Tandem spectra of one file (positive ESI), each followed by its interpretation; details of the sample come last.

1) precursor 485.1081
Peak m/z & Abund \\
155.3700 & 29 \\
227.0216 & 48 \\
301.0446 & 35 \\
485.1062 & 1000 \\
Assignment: Likely siloxane background ion. This scan alone may not settle the call. RT 346 s.

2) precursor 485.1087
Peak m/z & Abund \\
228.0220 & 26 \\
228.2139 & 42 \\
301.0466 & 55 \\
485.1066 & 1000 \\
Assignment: Likely siloxane background ion. This scan alone may not settle the call. RT 348 s.

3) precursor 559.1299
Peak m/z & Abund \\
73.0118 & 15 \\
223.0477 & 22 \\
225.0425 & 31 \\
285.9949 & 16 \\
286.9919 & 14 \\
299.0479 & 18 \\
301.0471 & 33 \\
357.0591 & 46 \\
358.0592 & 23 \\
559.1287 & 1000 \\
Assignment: Tentative composition C26H25ClN6NaO3S+. This scan alone may not settle the call. RT 372 s.
Fragment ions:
559.1287 C26H25ClN6NaO3S+ (precursor)
357.0591 C22H13O3S+
Ranked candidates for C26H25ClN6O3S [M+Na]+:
N#CCCN(C1CCCC1)S(=O)(=O)c1ccc(Nc2ncc3c(n2)-c2ccc(Cl)cc2NC(=O)C3)cc1 (0.08)
[C-]#[N+]CCN(C1CCCC1)S(=O)(=O)c1ccc(Nc2ncc3c(n2)-c2ccc(Cl)cc2NC(=O)C3)cc1 (0.03)
other (0.89)

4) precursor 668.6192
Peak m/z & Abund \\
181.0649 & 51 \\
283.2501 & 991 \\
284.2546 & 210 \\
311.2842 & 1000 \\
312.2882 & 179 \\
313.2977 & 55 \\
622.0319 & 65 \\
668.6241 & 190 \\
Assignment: Tentative composition C41H82NO5+. This scan alone may not settle the call. RT 388 s.

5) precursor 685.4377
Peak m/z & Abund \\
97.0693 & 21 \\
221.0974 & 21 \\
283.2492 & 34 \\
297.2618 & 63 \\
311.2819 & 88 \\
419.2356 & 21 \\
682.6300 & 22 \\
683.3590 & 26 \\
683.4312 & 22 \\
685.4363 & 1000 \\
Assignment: Tentative composition C42H63NaO4P+. This scan alone may not settle the call. RT 399 s.

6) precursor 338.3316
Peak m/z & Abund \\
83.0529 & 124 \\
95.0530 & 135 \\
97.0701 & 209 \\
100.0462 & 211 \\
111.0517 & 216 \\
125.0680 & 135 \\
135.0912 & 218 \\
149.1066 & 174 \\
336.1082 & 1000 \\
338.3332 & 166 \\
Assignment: No annotation. RT 408 s.

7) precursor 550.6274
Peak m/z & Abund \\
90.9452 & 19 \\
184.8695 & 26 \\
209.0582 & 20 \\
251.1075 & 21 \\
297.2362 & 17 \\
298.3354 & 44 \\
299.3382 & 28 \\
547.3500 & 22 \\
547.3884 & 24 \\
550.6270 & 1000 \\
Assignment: Likely inorganic or metal-containing ion. This scan alone may not settle the call. RT 416 s.

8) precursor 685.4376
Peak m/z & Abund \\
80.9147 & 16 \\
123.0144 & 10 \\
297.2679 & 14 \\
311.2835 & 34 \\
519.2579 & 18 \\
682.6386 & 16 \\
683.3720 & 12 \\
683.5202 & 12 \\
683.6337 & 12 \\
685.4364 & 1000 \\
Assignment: Tentative composition C37H67O7P2+. This scan alone may not settle the call. RT 425 s.

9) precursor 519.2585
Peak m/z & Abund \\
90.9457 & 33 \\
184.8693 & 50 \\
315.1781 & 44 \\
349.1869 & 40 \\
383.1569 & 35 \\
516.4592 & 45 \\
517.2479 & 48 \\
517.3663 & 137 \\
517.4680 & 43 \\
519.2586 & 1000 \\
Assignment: Tentative composition C27H34F3N4O3+. This scan alone may not settle the call. RT 453 s.

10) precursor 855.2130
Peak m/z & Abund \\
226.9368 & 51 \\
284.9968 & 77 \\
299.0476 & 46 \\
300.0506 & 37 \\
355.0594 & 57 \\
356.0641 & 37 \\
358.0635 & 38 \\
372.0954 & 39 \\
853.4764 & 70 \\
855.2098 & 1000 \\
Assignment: Tentative composition C42H40NaO18+. This scan alone may not settle the call. RT 458 s.

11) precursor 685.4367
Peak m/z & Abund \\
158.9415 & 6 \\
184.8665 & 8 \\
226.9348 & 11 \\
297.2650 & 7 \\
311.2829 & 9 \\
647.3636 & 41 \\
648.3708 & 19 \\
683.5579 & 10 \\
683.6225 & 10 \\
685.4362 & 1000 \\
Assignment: Tentative composition C42H63NaO4P+. This ion alone may not settle the call. RT 462 s.

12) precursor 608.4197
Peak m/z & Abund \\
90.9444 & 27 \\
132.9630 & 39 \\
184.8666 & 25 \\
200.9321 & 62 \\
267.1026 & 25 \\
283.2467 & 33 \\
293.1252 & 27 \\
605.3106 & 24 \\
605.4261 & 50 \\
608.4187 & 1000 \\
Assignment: Tentative composition C31H64NO6P2+. This scan alone may not settle the call. RT 475 s.

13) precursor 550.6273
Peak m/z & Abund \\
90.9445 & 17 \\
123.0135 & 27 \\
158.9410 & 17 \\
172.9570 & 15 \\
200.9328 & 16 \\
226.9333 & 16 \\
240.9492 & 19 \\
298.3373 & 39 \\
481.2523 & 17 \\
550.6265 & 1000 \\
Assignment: Likely inorganic or metal-containing ion. This scan alone may not settle the call. RT 487 s.

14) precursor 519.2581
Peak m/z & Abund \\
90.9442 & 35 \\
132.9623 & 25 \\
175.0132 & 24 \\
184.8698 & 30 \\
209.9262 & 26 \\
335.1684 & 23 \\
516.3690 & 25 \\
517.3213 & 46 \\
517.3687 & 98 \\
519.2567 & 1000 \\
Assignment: Tentative composition C27H34F3N4O3+. This scan alone may not settle the call. RT 491 s.

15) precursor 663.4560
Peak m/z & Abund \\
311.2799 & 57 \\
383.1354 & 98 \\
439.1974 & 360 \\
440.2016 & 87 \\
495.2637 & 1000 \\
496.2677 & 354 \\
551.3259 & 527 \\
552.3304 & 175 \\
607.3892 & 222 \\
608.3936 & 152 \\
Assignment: Ion formula C42H64O4P+; adduct and structure open. This scan alone may not settle the call. RT 509 s.

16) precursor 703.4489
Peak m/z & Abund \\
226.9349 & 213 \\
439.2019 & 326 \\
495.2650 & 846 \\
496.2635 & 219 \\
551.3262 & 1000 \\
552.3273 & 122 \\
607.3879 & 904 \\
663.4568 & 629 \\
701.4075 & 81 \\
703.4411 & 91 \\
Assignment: Tentative composition C42H65NaO5P+. RT 511 s.
Fragment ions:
703.4411 C42H65NaO5P+ (precursor)
607.3879 C36H57NaO4P+
551.3262 C32H49NaO4P+

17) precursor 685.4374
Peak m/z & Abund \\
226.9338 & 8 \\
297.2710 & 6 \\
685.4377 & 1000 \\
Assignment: Ion formula C42H63NaO4P+; adduct and structure open. This ion alone may not settle the call. RT 534 s.

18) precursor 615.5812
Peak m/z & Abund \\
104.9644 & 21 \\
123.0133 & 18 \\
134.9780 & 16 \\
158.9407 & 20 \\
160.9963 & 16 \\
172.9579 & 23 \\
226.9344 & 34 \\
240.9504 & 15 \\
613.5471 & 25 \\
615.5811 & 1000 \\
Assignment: Tentative composition C38H76N2NaO2+. This scan alone may not settle the call. RT 536 s.

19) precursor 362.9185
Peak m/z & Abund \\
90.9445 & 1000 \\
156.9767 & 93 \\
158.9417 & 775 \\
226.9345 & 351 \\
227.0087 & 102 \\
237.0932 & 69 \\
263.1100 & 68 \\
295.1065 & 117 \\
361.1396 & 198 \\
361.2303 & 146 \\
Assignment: Likely inorganic or metal-containing ion. RT 536 s.

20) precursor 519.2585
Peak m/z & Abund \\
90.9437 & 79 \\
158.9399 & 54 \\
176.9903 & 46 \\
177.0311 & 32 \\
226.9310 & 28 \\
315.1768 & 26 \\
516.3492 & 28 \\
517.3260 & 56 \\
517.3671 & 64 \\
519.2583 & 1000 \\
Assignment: Tentative composition C26H40NaO9+. This scan alone may not settle the call. RT 544 s.

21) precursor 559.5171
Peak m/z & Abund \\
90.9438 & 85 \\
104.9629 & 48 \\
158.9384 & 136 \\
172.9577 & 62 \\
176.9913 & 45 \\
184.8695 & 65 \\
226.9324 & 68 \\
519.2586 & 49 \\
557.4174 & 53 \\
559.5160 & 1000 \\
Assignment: Likely inorganic or metal-containing ion. This scan alone may not settle the call. RT 547 s.

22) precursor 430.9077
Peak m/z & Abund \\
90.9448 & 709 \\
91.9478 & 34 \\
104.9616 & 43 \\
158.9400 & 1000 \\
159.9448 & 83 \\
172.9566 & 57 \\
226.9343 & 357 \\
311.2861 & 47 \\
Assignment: Likely inorganic or metal-containing ion. RT 559 s.

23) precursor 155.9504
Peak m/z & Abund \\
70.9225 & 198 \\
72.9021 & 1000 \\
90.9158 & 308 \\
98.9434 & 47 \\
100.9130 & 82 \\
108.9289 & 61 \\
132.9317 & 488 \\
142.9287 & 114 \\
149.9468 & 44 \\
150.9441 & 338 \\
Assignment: Likely inorganic or metal-containing ion. RT 568 s.

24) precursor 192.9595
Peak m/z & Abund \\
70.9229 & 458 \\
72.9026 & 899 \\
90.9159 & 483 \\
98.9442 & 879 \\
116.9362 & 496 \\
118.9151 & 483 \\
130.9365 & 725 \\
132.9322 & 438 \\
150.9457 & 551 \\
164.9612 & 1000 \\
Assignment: Likely inorganic or metal-containing ion. RT 569 s.

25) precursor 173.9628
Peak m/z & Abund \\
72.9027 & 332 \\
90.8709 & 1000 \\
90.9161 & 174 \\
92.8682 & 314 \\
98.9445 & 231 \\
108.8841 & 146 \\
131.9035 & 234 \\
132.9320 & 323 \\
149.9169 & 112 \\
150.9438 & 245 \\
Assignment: Likely inorganic or metal-containing ion. RT 570 s.

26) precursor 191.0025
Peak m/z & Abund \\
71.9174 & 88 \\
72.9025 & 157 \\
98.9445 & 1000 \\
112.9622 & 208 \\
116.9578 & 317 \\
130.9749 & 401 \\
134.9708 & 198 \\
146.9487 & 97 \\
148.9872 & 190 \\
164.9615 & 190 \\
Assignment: Likely inorganic or metal-containing ion. RT 572 s.

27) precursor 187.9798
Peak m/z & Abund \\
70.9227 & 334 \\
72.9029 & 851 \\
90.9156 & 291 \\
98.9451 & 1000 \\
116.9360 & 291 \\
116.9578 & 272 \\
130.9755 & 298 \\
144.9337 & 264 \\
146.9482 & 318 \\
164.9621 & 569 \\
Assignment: Likely inorganic or metal-containing ion. RT 572 s.

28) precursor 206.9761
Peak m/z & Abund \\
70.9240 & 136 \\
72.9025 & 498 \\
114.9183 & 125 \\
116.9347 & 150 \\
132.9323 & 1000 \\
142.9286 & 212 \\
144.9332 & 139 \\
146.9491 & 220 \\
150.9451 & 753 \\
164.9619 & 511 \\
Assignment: Likely inorganic or metal-containing ion. RT 574 s.

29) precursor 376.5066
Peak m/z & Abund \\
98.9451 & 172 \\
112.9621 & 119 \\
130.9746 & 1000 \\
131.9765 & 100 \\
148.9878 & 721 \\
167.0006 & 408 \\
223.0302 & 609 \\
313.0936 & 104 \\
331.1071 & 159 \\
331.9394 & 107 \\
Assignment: Likely inorganic or metal-containing ion. This scan alone may not settle the call. RT 574 s.

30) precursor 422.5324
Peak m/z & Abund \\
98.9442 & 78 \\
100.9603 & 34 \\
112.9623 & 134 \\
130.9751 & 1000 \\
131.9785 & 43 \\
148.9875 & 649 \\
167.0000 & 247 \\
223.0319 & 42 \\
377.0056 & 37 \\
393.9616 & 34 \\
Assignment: Likely inorganic or metal-containing ion. RT 581 s.

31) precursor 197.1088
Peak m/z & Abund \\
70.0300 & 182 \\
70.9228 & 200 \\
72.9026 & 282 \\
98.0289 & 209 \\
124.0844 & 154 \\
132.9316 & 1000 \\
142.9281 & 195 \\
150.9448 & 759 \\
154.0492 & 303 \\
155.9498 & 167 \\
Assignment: Likely inorganic or metal-containing ion. This scan alone may not settle the call. RT 585 s.

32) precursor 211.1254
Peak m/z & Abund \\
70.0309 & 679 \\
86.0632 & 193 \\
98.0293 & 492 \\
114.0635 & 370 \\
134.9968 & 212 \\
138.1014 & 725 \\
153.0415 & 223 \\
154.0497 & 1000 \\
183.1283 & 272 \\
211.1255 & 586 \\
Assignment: Unknown. RT 588 s.

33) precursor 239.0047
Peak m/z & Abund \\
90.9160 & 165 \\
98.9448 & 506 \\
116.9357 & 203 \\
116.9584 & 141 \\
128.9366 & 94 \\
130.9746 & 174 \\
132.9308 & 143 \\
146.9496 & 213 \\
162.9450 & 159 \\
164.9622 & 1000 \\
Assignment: Likely inorganic or metal-containing ion. RT 593 s.

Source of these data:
MS platform: impact HD
Preparation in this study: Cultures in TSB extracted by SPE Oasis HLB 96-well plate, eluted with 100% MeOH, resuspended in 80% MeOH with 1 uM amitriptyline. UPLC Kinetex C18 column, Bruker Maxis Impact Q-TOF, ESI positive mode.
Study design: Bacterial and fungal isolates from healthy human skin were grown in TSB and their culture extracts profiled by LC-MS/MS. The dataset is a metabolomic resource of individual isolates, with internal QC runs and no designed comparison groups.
Run type: pooled QC
Data set: Human Skin Microbiome Isolates
Tags: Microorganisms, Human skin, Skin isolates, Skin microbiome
